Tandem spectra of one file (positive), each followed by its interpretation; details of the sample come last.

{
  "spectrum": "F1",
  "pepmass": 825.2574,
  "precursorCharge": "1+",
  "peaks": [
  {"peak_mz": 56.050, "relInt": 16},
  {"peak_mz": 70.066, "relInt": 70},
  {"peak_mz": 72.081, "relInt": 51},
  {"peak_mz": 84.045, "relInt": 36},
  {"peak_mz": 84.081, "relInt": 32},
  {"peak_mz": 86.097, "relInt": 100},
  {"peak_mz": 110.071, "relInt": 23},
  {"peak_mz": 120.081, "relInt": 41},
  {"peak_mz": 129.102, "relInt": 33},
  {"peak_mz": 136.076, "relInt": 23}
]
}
Fragments with one fitting formula: 136.076 C8H10NO+, 120.081 C8H10N+, 86.097 C5H12N+, 84.081 C5H10N+, 84.045 C4H6NO+, 72.081 C4H10N+, 70.066 C4H8N+, 56.050 C3H6N+. Often a marker: 136.076 (tyrosine immonium), 120.081 (phenylalanine immonium), 86.097 (leucine or isoleucine immonium); isomers are possible. RT 4.9 min.

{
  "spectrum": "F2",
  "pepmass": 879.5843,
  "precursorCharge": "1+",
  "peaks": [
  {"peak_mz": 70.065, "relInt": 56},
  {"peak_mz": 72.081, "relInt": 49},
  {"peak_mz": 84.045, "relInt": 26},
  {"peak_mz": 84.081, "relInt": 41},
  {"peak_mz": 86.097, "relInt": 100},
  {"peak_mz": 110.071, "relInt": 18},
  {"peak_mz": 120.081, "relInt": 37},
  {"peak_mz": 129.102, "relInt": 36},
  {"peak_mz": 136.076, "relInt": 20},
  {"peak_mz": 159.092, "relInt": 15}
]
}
Fragments with one fitting formula: 159.092 C10H11N2+, 120.081 C8H10N+, 86.097 C5H12N+, 84.081 C5H10N+, 84.045 C4H6NO+, 72.081 C4H10N+, 70.065 C4H8N+. Often a marker: 120.081 (phenylalanine immonium), 86.097 (leucine or isoleucine immonium), 84.081 (lysine or pipecolate immonium); isomers are possible. RT 5.3 min.

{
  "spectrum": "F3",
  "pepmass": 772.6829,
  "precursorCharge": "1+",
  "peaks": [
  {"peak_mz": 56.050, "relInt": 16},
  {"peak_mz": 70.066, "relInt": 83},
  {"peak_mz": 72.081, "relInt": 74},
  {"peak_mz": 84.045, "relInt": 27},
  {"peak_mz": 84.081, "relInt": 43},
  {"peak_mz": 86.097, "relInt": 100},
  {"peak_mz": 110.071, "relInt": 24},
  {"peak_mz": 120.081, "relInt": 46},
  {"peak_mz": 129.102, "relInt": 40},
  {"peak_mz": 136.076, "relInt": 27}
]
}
Fragments with one fitting formula: 120.081 C8H10N+, 86.097 C5H12N+, 84.081 C5H10N+, 84.045 C4H6NO+, 72.081 C4H10N+, 70.066 C4H8N+, 56.050 C3H6N+. Often a marker: 120.081 (phenylalanine immonium), 86.097 (leucine or isoleucine immonium), 84.081 (lysine or pipecolate immonium); isomers are possible. RT 5.2 min.

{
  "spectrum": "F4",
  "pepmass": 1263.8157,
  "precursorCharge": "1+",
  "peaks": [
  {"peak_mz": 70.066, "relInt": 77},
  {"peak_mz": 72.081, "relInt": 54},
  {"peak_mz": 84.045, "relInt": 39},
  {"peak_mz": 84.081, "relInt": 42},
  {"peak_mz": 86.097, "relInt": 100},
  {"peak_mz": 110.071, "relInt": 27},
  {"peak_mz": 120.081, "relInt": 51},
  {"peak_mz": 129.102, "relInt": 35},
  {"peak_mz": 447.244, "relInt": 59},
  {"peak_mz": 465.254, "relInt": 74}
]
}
Fragments with one fitting formula: 120.081 C8H10N+, 86.097 C5H12N+, 84.081 C5H10N+, 84.045 C4H6NO+, 72.081 C4H10N+, 70.066 C4H8N+. Often a marker: 120.081 (phenylalanine immonium), 86.097 (leucine or isoleucine immonium), 84.081 (lysine or pipecolate immonium); isomers are possible. RT 5.0 min.

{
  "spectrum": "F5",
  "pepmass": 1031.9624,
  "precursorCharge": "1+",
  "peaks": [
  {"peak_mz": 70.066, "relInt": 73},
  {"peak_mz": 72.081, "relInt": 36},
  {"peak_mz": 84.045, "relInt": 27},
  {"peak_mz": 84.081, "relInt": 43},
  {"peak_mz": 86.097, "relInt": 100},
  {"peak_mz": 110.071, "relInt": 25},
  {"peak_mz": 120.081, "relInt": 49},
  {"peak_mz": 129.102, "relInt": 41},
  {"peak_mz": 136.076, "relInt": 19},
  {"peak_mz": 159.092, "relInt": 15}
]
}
Fragments with one fitting formula: 159.092 C10H11N2+, 120.081 C8H10N+, 86.097 C5H12N+, 84.081 C5H10N+, 84.045 C4H6NO+, 72.081 C4H10N+, 70.066 C4H8N+. Often a marker: 120.081 (phenylalanine immonium), 86.097 (leucine or isoleucine immonium), 84.081 (lysine or pipecolate immonium); isomers are possible. RT 5.2 min.

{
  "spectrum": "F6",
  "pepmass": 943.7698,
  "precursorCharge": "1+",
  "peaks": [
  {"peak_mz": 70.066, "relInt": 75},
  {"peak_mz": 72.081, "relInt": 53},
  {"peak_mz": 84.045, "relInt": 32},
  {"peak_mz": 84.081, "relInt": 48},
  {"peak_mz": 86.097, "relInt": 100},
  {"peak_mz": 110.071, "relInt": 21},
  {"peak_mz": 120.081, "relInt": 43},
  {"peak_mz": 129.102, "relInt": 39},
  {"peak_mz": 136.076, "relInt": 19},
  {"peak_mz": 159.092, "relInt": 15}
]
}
Fragments with one fitting formula: 159.092 C10H11N2+, 120.081 C8H10N+, 86.097 C5H12N+, 84.081 C5H10N+, 84.045 C4H6NO+, 72.081 C4H10N+, 70.066 C4H8N+. Often a marker: 159.092 (tryptophan immonium), 120.081 (phenylalanine immonium), 86.097 (leucine or isoleucine immonium); isomers are possible. RT 5.1 min.

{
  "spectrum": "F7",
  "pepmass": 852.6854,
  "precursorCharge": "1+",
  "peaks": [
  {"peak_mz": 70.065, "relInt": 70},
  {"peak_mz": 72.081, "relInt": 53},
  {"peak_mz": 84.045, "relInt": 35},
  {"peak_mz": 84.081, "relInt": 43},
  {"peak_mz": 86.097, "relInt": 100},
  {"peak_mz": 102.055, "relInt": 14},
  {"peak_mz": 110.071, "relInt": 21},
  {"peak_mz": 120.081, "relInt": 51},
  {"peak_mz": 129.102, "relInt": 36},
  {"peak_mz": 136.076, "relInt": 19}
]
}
Fragments with one fitting formula: 136.076 C8H10NO+, 120.081 C8H10N+, 102.055 C4H8NO2+, 86.097 C5H12N+, 84.081 C5H10N+, 84.045 C4H6NO+, 72.081 C4H10N+, 70.065 C4H8N+. Often a marker: 136.076 (tyrosine immonium), 120.081 (phenylalanine immonium), 86.097 (leucine or isoleucine immonium); isomers are possible. RT 5.7 min.

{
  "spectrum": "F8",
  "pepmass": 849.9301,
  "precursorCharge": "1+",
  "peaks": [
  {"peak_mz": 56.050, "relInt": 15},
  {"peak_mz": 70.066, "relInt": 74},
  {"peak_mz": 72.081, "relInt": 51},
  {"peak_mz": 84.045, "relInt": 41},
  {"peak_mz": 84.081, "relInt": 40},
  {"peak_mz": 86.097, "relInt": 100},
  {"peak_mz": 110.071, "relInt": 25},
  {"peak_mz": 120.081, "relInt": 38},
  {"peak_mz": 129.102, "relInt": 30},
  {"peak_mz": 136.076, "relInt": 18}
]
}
Fragments with one fitting formula: 136.076 C8H10NO+, 120.081 C8H10N+, 86.097 C5H12N+, 84.081 C5H10N+, 84.045 C4H6NO+, 72.081 C4H10N+, 70.066 C4H8N+, 56.050 C3H6N+. Often a marker: 136.076 (tyrosine immonium), 120.081 (phenylalanine immonium), 86.097 (leucine or isoleucine immonium); isomers are possible. RT 4.8 min.

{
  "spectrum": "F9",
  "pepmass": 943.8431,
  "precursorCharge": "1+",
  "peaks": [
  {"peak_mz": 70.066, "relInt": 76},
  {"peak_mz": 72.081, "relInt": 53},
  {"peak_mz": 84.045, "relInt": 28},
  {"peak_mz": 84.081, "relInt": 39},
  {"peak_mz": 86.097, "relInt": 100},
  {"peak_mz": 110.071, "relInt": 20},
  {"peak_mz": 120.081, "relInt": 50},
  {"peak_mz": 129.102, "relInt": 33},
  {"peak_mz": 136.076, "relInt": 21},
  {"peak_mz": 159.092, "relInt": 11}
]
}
Fragments with one fitting formula: 159.092 C10H11N2+, 120.081 C8H10N+, 86.097 C5H12N+, 84.081 C5H10N+, 84.045 C4H6NO+, 72.081 C4H10N+, 70.066 C4H8N+. Often a marker: 120.081 (phenylalanine immonium), 86.097 (leucine or isoleucine immonium), 84.081 (lysine or pipecolate immonium); isomers are possible. RT 5.6 min.

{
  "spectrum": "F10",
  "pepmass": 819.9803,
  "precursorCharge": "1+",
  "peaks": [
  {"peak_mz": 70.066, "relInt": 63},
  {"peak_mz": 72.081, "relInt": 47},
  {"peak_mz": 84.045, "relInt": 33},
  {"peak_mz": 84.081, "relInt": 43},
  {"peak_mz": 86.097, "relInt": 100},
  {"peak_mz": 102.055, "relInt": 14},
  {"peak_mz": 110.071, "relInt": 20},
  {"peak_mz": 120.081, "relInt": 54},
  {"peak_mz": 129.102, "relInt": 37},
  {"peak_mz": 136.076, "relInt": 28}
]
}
Fragments with one fitting formula: 120.081 C8H10N+, 102.055 C4H8NO2+, 86.097 C5H12N+, 84.081 C5H10N+, 84.045 C4H6NO+, 72.081 C4H10N+, 70.066 C4H8N+. Often a marker: 120.081 (phenylalanine immonium), 86.097 (leucine or isoleucine immonium), 84.081 (lysine or pipecolate immonium); isomers are possible. RT 5.1 min.

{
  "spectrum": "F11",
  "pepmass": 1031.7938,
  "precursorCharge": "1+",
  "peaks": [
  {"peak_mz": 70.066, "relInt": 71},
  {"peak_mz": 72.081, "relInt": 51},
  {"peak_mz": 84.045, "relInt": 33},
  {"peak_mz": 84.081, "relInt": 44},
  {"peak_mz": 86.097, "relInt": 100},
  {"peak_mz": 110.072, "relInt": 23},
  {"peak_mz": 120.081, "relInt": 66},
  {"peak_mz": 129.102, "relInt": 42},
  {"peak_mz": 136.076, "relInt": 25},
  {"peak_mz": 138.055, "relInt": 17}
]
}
Fragments with one fitting formula: 138.055 C7H8NO2+, 120.081 C8H10N+, 86.097 C5H12N+, 84.081 C5H10N+, 84.045 C4H6NO+, 72.081 C4H10N+, 70.066 C4H8N+. Often a marker: 120.081 (phenylalanine immonium), 86.097 (leucine or isoleucine immonium), 84.081 (lysine or pipecolate immonium); isomers are possible. RT 5.1 min.

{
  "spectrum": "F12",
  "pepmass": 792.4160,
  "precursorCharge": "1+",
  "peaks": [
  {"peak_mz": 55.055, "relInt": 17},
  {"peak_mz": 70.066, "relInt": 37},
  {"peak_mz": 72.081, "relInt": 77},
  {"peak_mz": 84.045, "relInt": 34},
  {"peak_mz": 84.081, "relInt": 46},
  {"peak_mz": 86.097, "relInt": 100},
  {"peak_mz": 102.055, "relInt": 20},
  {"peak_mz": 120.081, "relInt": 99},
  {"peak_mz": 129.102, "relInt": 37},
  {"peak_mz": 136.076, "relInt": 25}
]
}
Fragments with one fitting formula: 120.081 C8H10N+, 102.055 C4H8NO2+, 86.097 C5H12N+, 84.081 C5H10N+, 84.045 C4H6NO+, 72.081 C4H10N+, 70.066 C4H8N+, 55.055 C4H7+. Often a marker: 120.081 (phenylalanine immonium), 86.097 (leucine or isoleucine immonium), 84.081 (lysine or pipecolate immonium); isomers are possible. RT 5.7 min.

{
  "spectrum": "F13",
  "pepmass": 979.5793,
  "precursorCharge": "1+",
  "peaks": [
  {"peak_mz": 56.050, "relInt": 14, "assignment": "C3H6N+"},
  {"peak_mz": 70.066, "relInt": 64, "assignment": "C4H8N+"},
  {"peak_mz": 72.081, "relInt": 52, "assignment": "C4H10N+"},
  {"peak_mz": 84.045, "relInt": 31, "assignment": "C4H6NO+"},
  {"peak_mz": 84.081, "relInt": 40, "assignment": "C5H10N+"},
  {"peak_mz": 86.097, "relInt": 100, "assignment": "C5H12N+"},
  {"peak_mz": 110.072, "relInt": 22},
  {"peak_mz": 120.081, "relInt": 54, "assignment": "C8H10N+"},
  {"peak_mz": 129.102, "relInt": 38, "assignment": "C6H13N2O+"},
  {"peak_mz": 136.076, "relInt": 21, "assignment": "C8H10NO+"}
]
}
A weak lead: LPC 16:3, C24H44NO7P, [2M+H]+. Another ion of the same compound would help confirm this. RT 5.1 min.

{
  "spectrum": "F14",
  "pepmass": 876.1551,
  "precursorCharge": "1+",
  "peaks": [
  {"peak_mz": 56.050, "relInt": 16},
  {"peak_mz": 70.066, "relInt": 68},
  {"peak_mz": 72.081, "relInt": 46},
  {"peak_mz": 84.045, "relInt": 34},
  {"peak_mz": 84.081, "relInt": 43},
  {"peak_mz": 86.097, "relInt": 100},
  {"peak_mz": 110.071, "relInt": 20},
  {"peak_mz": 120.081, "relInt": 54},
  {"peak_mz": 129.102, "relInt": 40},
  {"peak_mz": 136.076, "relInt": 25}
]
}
Fragments with one fitting formula: 120.081 C8H10N+, 86.097 C5H12N+, 84.081 C5H10N+, 84.045 C4H6NO+, 72.081 C4H10N+, 70.066 C4H8N+, 56.050 C3H6N+. Often a marker: 120.081 (phenylalanine immonium), 86.097 (leucine or isoleucine immonium), 84.081 (lysine or pipecolate immonium); isomers are possible. RT 5.1 min.

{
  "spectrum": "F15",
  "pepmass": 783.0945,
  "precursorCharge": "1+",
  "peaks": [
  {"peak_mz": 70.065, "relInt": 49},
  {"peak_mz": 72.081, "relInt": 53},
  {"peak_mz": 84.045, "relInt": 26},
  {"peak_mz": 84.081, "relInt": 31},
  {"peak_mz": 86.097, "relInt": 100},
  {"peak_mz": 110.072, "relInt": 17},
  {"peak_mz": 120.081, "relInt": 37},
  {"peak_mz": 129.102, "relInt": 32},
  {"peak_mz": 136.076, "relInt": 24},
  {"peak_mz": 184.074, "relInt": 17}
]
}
Fragments with one fitting formula: 136.076 C8H10NO+, 120.081 C8H10N+, 86.097 C5H12N+, 84.081 C5H10N+, 84.045 C4H6NO+, 72.081 C4H10N+, 70.065 C4H8N+. Often a marker: 136.076 (tyrosine immonium), 120.081 (phenylalanine immonium), 84.081 (lysine or pipecolate immonium); isomers are possible. RT 5.4 min.
